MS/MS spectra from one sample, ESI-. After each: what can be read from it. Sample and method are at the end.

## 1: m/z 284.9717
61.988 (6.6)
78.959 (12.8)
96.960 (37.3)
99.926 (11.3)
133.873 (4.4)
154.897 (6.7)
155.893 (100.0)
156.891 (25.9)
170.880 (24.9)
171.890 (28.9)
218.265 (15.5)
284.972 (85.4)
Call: Reads as inorganic or metal-containing ion.

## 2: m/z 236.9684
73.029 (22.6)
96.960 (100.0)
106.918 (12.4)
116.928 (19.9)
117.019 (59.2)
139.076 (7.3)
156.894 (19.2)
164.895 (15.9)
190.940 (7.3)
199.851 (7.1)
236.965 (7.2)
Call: No formula scored well. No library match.

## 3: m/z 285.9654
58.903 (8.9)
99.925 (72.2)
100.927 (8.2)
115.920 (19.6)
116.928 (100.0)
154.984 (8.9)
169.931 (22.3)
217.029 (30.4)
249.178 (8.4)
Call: Reads as inorganic or metal-containing ion.

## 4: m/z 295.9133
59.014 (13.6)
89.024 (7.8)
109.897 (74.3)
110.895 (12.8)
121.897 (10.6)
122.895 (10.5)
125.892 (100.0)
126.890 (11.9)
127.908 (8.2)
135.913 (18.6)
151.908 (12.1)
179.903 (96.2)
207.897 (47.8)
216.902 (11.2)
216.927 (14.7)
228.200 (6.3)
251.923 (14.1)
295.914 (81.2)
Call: Reads as inorganic or metal-containing ion.

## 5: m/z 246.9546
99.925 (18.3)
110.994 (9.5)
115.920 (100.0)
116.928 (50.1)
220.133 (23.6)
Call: Reads as inorganic or metal-containing ion.

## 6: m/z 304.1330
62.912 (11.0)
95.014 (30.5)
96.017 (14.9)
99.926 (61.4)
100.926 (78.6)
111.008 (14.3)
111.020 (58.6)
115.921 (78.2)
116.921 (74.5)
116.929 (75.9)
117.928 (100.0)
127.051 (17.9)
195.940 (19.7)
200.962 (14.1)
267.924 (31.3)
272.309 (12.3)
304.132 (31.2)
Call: Small ions: 127.051 C5H7N2O2-, 111.020 C4H3N2O2-, 111.008 C5H3O3-, 95.014 C5H3O2-. No formula scored well. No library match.

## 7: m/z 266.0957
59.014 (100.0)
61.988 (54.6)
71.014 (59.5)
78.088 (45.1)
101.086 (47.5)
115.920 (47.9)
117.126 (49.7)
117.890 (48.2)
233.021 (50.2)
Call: Ion formula C10H17O8-; adduct and structure open. The selected precursor is its M+1 isotope peak.

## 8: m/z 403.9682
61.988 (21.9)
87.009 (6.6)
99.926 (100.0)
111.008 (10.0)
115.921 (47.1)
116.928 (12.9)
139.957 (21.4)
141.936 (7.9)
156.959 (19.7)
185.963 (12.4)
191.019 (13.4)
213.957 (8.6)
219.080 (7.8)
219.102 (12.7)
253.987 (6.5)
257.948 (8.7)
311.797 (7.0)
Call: Reads as inorganic or metal-containing ion.

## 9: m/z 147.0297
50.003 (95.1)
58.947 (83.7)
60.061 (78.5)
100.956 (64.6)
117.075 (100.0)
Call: Tentative composition C5H7O5-. Some main peaks are unassigned, so the spectrum may be mixed.

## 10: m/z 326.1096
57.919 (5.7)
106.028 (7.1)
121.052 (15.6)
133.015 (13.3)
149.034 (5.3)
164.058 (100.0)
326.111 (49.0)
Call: Ion C12H16N5O6-, likely [M-H]- of C12H17N5O6; structure open. Likely class: Purine nucleosides.
Assigned peaks: 121.052 = C5H5N4- | 164.058 = C6H6N5O- | 326.111 = C12H16N5O6- precursor

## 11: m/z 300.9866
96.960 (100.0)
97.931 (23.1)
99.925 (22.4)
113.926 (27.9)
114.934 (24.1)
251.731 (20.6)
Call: Reads as inorganic or metal-containing ion.

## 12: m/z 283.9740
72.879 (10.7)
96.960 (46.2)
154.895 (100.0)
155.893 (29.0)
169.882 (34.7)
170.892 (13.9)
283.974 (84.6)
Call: Reads as inorganic or metal-containing ion.

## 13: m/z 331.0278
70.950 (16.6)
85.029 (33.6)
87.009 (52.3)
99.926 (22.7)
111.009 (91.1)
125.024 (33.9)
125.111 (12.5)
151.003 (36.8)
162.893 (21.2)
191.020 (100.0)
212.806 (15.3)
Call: Small ions: 125.024 C6H5O3-, 111.009 C5H3O3-, 87.009 C3H3O3-, 85.029 C4H5O2-. No formula scored well. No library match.

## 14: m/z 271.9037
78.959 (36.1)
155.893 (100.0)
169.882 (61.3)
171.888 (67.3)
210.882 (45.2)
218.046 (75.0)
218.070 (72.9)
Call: Reads as inorganic or metal-containing ion.

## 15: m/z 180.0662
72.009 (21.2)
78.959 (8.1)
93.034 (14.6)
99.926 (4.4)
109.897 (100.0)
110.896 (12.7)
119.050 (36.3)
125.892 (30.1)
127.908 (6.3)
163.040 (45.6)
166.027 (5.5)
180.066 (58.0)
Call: Ion C9H10NO3-, likely [M-H]- of C9H11NO3; structure open.
